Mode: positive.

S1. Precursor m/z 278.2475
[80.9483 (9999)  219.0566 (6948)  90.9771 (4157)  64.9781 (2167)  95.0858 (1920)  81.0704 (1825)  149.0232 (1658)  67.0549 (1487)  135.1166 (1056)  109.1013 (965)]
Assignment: Tentative composition C18H32NO+. Much of the strong signal is not assigned to this ion. RT = 4.9 min

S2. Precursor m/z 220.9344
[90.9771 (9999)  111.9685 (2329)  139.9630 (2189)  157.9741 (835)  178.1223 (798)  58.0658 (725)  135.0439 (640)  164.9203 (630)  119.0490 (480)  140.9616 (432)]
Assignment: Likely inorganic or metal-containing ion. RT = 5.0 min

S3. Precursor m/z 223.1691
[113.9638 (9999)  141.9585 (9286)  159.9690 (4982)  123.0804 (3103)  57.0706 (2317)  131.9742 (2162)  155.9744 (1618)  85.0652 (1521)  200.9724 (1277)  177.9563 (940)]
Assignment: C14H23O2+; most likely C14H22O2 as [M+H]+. No structure assigned. Much of the strong signal is not assigned to this ion. RT = 4.9 min

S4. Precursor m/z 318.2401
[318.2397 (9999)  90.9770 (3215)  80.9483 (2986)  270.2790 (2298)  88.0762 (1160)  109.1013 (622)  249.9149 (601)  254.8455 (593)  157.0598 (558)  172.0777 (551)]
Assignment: By mass alone: 109.1013 C8H13+, 88.0762 C4H10NO+. RT = 4.9 min

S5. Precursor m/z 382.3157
[89.0601 (9999)(C4H9O2+)  133.0858 (4885)(C6H13O3+)  71.0861 (2995)(C5H11+)  365.2891 (2485)(C19H41O6+ (loss of NH3))  90.9770 (2295)  239.1487 (1983)(C10H23O6+ (loss of C9H21N))  85.1016 (1687)(C6H13+)  57.0706 (1359)(C4H9+)  80.9484 (796)  366.2925 (645)]
Assignment: [M+NH4]+ of C19H40O6; best candidate, uncertain: 3,6,9,12,15-Pentaoxatetracosan-1-ol, CCCCCCCCCOCCOCCOCCOCCOCCO. Likely class: Organooxygen compounds. RT = 5.0 min.
Possible structures for C19H40O6 [M+NH4]+ (probability): 3,6,9,12,15-Pentaoxatetracosan-1-ol, CCCCCCCCCOCCOCCOCCOCCOCCO (0.52); CCC(C)CCCCCOCCOCCOCCOCCOCCO (0.05); CC(C)CCCCCCOCCOCCOCCOCCOCCO (0.04); CCCCCC(C)CCOCCOCCOCCOCCOCCO (0.04); CCCCCCC(C)COCCOCCOCCOCCOCCO (0.03); none of these (0.32)

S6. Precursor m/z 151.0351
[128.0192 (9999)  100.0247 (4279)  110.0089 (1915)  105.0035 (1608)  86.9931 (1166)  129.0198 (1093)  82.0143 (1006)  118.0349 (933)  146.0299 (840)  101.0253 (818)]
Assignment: Reads as magnesium adduct ion (MgC5H7N2O2+). RT = 4.9 min

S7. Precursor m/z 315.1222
[149.0595 (9999)(C9H9O2+ from *CCOC(=O)c1ccccc1)  105.0338 (1549)(C7H5O+ benzoyl)  150.0628 (1389)  90.9771 (605)]
Assignment: Likely Diethylene glycol dibenzoate, O=C(OCCOCCOC(=O)c1ccccc1)c1ccccc1 (C18H18O5, [M+H]+). RT = 5.0 min.
Possible structures for C18H18O5 [M+H]+ (probability): Diethylene glycol dibenzoate, O=C(OCCOCCOC(=O)c1ccccc1)c1ccccc1 (0.83); none of these (0.17)

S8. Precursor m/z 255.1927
[255.1926 (9999)(C13H28NaO3+ (precursor))  128.9536 (821)  69.0706 (508)(C5H9+ (loss of C8H19NaO3))  212.2373 (508)  83.0860 (464)(C6H11+ (loss of C7H17NaO3))  80.9483 (432)  60.0451 (391)  121.1013 (375)(C9H13+ (loss of C4H15NaO3))  89.0599 (352)  97.1015 (326)(C7H13+ (loss of C6H15NaO3))]
Assignment: C13H28NaO3+; most likely C13H28O3 as [M+Na]+. No structure assigned. Likely class: Organooxygen compounds. This ion alone may not settle the call. RT = 5.0 min

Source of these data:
Organism: Homo sapiens
Instrument: Q Exactive
Material: blood plasma
Title: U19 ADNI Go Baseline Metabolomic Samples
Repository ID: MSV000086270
